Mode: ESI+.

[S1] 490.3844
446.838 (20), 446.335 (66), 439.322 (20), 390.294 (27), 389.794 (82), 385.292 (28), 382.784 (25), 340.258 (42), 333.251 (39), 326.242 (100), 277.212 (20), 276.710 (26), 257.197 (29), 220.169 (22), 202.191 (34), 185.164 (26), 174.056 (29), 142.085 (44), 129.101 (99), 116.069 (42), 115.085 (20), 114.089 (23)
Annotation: Low-mass fragments fit 116.069 C5H10NO2+, 115.085 C5H11N2O+. RT = 7.0 min

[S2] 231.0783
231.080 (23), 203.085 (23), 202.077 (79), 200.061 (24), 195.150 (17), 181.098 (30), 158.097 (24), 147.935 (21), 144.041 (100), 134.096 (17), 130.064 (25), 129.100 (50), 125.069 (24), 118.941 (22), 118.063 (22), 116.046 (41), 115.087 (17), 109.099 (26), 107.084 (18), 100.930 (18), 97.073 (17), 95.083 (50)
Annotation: Formula candidates: C9H15N2O3S+, score 0.53. If right, neutral C9H14N2O3S, [M+H]+. If C9H15N2O3S+: fragments: 203.085 C8H15N2O2S+, 144.041 C9H6NO+, 134.096 C9H12N+, 130.064 C9H8N+, 125.069 C6H9N2O+, 118.063 C8H8N+, 115.087 C5H11N2O+, 109.099 C8H13+, 107.084 C8H11+, 97.073 C5H9N2+, 95.083 C7H11+. RT = 6.7 min

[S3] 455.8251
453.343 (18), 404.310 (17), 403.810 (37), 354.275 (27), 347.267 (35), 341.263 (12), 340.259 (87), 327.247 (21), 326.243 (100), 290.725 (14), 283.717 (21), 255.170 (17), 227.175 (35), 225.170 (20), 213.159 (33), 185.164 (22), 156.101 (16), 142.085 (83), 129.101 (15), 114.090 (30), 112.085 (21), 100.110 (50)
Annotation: Low-mass fragments fit 100.110 C6H14N+. RT = 6.6 min

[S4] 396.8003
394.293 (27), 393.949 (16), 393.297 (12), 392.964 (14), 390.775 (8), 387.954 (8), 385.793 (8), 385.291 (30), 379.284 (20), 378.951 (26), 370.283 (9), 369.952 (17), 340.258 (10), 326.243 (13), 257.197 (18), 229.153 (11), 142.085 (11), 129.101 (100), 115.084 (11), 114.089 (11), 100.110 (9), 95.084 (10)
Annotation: Low-mass fragments fit 115.084 C5H11N2O+, 100.110 C6H14N+. RT = 6.5 min

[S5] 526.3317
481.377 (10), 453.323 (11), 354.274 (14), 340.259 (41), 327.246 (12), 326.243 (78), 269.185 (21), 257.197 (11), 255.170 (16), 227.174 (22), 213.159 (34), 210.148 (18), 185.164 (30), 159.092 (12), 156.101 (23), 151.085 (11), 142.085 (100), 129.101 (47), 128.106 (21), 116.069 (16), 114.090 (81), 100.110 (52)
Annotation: Low-mass fragments fit 116.069 C5H10NO2+, 100.110 C6H14N+. RT = 7.5 min

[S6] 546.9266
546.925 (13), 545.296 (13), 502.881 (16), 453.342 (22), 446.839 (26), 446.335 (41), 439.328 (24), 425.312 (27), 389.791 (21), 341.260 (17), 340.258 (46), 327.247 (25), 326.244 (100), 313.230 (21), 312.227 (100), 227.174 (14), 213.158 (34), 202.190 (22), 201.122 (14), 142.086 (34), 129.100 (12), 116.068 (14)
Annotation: Low-mass fragments fit 116.068 C5H10NO2+. RT = 7.4 min

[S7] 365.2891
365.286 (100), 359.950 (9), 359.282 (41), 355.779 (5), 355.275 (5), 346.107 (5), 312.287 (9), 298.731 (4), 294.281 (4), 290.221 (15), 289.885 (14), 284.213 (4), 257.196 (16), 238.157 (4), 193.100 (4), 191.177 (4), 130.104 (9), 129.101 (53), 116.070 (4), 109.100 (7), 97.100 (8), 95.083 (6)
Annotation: Low-mass fragments fit 116.070 C5H10NO2+, 97.100 C7H13+. RT = 7.0 min

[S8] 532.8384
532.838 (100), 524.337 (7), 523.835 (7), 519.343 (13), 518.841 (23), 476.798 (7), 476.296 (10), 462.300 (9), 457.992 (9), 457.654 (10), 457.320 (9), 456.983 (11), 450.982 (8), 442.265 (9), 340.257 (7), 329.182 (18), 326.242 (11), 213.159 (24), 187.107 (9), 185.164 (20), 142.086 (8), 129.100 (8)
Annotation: No confident match or formula. RT = 7.7 min

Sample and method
Source: Xenorhabdus
Mass spectrometer: impact
Preparation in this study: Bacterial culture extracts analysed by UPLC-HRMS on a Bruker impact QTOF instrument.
Project: Xenorhabdus Photorhabdus GoetheUni
Accession: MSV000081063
